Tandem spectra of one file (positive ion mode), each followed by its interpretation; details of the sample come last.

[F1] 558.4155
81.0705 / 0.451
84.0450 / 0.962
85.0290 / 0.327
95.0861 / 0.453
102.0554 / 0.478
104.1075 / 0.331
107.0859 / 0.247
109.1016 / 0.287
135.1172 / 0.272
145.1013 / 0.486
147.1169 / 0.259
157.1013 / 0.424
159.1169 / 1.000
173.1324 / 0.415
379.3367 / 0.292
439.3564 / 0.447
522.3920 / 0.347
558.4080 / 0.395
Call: C34H56NO5+; most likely C34H55NO5 as [M+H]+. No structure assigned. RT = 636 s

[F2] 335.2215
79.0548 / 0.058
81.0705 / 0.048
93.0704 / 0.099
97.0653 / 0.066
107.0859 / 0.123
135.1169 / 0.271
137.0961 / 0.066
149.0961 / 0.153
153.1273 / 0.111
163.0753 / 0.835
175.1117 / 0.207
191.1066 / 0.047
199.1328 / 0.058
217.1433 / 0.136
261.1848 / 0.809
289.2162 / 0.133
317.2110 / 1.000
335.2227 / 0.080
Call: Mass differences fit H2O to 317.2110, CH2O2 to 289.2162. Peaks explained: 261.1848 C17H25O2+, 175.1117 C12H15O+, 163.0753 C10H11O2+, 135.1169 C10H15+. C20H31O4+; most likely C20H30O4 as [M+H]+. No structure assigned. RT = 637 s

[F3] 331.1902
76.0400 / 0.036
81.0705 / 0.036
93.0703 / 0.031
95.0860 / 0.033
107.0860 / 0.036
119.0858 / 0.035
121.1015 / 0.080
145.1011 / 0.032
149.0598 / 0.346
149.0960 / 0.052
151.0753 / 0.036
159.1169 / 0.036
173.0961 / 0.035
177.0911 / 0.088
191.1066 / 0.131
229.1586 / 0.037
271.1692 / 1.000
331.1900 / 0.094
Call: Mass differences fit C2H4O2 to 271.1692. Fragment formulas: 271.1692 C18H23O2+, 191.1066 C12H15O2+, 177.0911 C11H13O2+, 149.0960 C10H13O+, 149.0598 C9H9O2+. C20H27O4+; most likely C20H26O4 as [M+H]+. No structure assigned. RT = 622 s

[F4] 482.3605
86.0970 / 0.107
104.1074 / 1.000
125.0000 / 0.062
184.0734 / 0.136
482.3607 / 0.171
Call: Peaks explained: 184.0734 C5H15NO4P+, 104.1074 C5H14NO+, 86.0970 C5H12N+. Likely the lipid LPC O-16:0 (C24H52NO6P, [M+H]+). RT = 625 s

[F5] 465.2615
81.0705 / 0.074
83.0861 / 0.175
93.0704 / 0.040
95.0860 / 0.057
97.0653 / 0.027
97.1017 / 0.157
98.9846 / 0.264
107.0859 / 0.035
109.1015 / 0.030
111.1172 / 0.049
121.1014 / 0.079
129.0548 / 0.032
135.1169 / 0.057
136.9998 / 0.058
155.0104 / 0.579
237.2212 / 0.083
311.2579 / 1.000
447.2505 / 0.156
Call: Tentative composition C22H42O8P+. RT = 627 s

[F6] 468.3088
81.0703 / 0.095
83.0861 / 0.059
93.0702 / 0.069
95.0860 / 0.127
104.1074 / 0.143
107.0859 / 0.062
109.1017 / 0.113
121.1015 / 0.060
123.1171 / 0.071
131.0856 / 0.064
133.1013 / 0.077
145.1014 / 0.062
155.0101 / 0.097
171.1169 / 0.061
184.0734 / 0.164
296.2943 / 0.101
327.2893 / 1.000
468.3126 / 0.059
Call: Composition C22H47NO7P+; not identified further. RT = 626 s

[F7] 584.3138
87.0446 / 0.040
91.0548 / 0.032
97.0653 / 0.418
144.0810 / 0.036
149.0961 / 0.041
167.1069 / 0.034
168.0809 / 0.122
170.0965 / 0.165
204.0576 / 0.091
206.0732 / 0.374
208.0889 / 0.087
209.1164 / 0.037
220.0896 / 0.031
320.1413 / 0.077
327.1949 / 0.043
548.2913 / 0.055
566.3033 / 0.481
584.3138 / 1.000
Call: Fragments with one fitting formula: 170.0965 C12H12N+, 149.0961 C10H13O+, 97.0653 C6H9O+. No formula scored well. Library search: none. RT = 634 s

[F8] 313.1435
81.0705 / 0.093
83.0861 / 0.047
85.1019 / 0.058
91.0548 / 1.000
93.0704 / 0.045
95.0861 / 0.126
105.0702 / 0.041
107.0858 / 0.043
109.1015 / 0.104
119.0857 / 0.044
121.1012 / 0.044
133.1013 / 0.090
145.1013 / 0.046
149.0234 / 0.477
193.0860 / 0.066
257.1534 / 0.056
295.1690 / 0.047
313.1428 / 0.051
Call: Tentative composition C19H21O4+. Possibly formed in the source. RT = 630 s

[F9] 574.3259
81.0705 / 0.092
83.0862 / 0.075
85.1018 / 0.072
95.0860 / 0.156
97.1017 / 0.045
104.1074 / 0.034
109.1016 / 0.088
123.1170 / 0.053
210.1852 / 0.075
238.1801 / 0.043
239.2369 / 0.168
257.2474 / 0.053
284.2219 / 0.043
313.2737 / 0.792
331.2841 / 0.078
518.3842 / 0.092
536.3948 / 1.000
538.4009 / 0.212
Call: Tentative composition C25H52NO11S+. Some main peaks are unassigned, so the spectrum may be mixed. RT = 633 s

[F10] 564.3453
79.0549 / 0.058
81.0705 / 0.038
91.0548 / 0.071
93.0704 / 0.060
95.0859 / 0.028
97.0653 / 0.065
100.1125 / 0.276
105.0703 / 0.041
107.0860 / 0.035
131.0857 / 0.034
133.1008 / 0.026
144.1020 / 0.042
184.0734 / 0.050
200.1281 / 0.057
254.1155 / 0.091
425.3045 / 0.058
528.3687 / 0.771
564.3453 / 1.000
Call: Fragments with one fitting formula: 100.1125 C6H14N+, 97.0653 C6H9O+, 91.0548 C7H7+. No formula scored well. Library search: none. RT = 627 s

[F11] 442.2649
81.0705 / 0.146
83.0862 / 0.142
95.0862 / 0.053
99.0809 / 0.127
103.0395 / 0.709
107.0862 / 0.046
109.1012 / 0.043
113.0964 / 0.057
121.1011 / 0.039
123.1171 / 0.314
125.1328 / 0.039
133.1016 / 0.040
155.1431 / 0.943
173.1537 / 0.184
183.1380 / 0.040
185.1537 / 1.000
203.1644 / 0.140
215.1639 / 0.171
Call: C19H40NO10+; most likely C19H36O10 as [M+NH4]+. No structure assigned. RT = 624 s

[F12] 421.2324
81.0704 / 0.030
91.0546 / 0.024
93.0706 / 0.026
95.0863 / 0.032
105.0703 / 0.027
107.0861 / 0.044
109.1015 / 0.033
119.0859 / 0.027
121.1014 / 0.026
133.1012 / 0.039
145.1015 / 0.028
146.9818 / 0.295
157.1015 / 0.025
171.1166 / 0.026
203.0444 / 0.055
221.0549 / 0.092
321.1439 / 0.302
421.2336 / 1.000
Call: [M+Na]+ of C18H39O7P, probably Tri(butoxyethyl)phosphate, CCCCOCCOP(=O)(OCCOCCCC)OCCOCCCC. A better scan would help confirm this. RT = 625 s.
Chance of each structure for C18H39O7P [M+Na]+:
- Tri(butoxyethyl)phosphate, CCCCOCCOP(=O)(OCCOCCCC)OCCOCCCC: 0.77
- tris[2-(2-methylpropoxy)ethyl] phosphate, CC(C)COCCOP(=O)(OCCOCC(C)C)OCCOCC(C)C: 0.04
- none of these: 0.19

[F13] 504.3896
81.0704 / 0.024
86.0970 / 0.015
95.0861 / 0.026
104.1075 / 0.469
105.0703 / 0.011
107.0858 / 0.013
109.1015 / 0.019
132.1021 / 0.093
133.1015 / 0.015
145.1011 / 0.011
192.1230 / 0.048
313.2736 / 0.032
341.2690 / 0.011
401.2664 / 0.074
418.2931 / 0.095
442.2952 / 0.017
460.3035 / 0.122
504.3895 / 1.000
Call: Tentative composition C27H54NO7+. RT = 632 s

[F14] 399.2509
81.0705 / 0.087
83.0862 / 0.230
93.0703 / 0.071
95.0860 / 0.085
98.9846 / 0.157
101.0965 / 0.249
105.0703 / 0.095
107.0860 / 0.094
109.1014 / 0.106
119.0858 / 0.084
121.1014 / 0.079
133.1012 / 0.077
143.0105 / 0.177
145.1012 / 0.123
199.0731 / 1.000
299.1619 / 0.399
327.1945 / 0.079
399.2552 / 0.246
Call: Assigned ions: 299.1619 C12H28O6P+, 199.0731 C6H16O5P+, 143.0105 C2H8O5P+, 101.0965 C6H13O+, 98.9846 H4O4P+, 83.0862 C6H11+. [M+H]+ of C18H39O7P, probably Tri(butoxyethyl)phosphate, CCCCOCCOP(=O)(OCCOCCCC)OCCOCCCC. Class: Organic phosphoric acids and derivatives. RT = 626 s.
Chance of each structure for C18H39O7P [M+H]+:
- Tri(butoxyethyl)phosphate, CCCCOCCOP(=O)(OCCOCCCC)OCCOCCCC: 0.86
- none of these: 0.14

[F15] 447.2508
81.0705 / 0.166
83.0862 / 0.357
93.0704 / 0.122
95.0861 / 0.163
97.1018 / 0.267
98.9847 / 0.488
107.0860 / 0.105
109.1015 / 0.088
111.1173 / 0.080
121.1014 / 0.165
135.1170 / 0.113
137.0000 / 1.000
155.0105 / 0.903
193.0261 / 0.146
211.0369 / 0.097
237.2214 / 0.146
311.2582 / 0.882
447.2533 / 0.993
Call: Tentative composition C22H40O7P+. Class: Glycerophospholipids. RT = 628 s

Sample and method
Source given for the study: environmental samples
Instrument: Q Exactive
Study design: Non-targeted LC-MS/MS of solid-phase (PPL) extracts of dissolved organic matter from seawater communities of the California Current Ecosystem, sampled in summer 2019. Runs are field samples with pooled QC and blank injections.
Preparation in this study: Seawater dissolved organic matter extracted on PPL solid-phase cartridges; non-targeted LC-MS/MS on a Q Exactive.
Extract: PPL solid-phase extraction
Material: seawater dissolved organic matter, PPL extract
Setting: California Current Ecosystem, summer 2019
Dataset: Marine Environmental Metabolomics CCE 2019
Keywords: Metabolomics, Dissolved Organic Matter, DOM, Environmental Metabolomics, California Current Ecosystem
